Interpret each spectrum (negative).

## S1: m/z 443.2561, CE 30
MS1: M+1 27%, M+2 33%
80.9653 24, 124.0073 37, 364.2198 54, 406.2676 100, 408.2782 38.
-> Composition C24H40ClO5-; not identified further. This ion alone may not settle the call. Much of the strong signal is not assigned to this ion. Retention time: 4.7 min.

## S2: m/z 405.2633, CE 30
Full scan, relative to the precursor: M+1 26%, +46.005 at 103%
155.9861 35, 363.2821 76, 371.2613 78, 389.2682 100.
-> Composition C24H37O5-; not identified further. A better scan would help confirm this. Retention time: 4.7 min.

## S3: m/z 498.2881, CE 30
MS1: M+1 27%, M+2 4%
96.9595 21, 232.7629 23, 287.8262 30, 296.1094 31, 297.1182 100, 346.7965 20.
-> Ion formula probably C26H44NO6S-. A better scan would help confirm this. Retention time: 4.7 min.

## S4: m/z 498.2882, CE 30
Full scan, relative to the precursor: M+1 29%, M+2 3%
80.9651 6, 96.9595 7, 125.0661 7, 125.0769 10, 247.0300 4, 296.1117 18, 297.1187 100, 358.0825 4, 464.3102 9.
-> Ion formula probably C26H44NO6S-. A better scan would help confirm this. Retention time: 4.7 min.

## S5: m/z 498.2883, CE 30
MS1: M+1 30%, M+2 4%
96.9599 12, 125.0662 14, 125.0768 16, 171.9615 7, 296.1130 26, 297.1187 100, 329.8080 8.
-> Ion formula probably C26H44NO6S-. A better scan would help confirm this. Retention time: 4.7 min.

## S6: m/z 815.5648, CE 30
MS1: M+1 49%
405.2636 6 "C24H37O5-", 406.2669 8, 407.2786 100 "C24H39O5-", 408.2825 6.
-> Ion formula probably C48H79O10-. Retention time: 4.7 min.

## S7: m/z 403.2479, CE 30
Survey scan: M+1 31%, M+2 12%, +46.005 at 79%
143.0457 1, 177.0334 1, 289.2168 3 "C19H29O2-", 333.2076 1, 385.2367 1 "C24H33O4- (H2O lost)", 403.2474 100 "C24H35O5- precursor".
-> Likely formula C24H36O5 ([M-H]-, ion C24H35O5-). Retention time: 4.7 min.
Ranked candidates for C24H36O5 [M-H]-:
12alpha-hydroxy-3,7-diketocholanic acid, CC(CCC(=O)O)C1CCC2C3C(=O)CC4CC(=O)CCC4(C)C3CC(O)C12C, p=0.43
CC(CCC(=O)O)C1CCC2C3C(=O)C(O)C4CC(=O)CCC4(C)C3CCC12C, p=0.04
other, p=0.53

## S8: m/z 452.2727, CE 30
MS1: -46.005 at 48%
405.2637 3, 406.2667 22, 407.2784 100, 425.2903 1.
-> Composition C25H39O7-; not identified further. What was isolated is the M+1 isotope of that ion. Retention time: 4.7 min.

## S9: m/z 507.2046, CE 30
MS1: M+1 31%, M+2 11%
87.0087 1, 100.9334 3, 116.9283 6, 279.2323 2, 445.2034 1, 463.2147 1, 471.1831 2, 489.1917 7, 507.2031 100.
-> Precursor loses 2 H2O to 471.1831, CO2 to 463.2147. Retention time: 4.7 min.

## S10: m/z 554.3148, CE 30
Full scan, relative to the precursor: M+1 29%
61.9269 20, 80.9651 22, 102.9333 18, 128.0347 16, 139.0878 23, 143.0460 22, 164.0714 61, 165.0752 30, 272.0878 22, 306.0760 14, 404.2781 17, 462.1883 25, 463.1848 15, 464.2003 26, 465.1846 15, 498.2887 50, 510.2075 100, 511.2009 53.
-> Ion formula probably C29H48NO7S-. A better scan would help confirm this. Much of the strong signal is not assigned to this ion. Retention time: 4.7 min.

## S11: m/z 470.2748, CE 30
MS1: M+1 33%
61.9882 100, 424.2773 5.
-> Ion formula probably C24H40NO8-. A better scan would help confirm this. Retention time: 4.7 min.

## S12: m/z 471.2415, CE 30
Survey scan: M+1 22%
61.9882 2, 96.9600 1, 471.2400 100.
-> Ion formula probably C24H39O7S-. Retention time: 4.7 min.

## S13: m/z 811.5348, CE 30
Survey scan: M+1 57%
403.2478 90 "C24H35O5-", 404.2516 6, 405.2632 100 "C24H37O5-", 406.2668 6, 407.2790 24 "C24H39O5-", 408.2832 1.
-> Ion formula probably C48H75O10-. Retention time: 4.7 min.

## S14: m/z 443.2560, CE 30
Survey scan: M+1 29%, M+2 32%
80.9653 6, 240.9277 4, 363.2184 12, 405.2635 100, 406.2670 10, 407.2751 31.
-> Composition C24H40ClO5-; not identified further. A better scan would help confirm this. Much of the strong signal is not assigned to this ion. Retention time: 4.7 min.

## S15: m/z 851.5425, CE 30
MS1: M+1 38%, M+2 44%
220.1502 6, 299.2225 24 "C17H31O4-", 300.2280 10, 405.2647 88 "C24H37O5-", 406.2672 22, 407.2778 100, 408.2818 9, 442.7305 8, 443.2503 49 "C31H36Cl-", 445.2618 9, 446.2889 19, 571.5373 6.
-> Composition C48H80ClO10-; not identified further. This ion alone may not settle the call. Retention time: 4.7 min.

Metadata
Sample origin: Mus musculus
Acquired on: Thermo Orbitrap Exploris 120
Study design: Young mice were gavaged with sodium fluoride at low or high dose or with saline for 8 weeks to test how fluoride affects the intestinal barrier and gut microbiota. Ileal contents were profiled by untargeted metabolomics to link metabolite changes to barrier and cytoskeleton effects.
Time: 8 weeks
Extract: 80% methanol-water
Strain: C57BL/6J
Treatment: saline control (gavage)
Dose: 0 mg/kg
Material: ileal contents
Dataset: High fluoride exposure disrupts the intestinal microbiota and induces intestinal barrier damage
